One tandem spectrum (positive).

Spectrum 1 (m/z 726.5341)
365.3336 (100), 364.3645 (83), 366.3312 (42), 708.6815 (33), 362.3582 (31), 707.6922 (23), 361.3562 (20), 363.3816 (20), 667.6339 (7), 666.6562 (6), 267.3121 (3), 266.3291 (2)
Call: Tentative composition C41H75NO7P+. What was isolated is the M+2 isotope of that ion. RT = 56.2 min

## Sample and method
Organism: Homo sapiens
Instrument: LTQ Orbitrap Velos
Treatment: icMERS-CoV infection
Method: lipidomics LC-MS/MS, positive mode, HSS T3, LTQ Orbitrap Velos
Material: primary lung fibroblasts
Time: 36 h
Data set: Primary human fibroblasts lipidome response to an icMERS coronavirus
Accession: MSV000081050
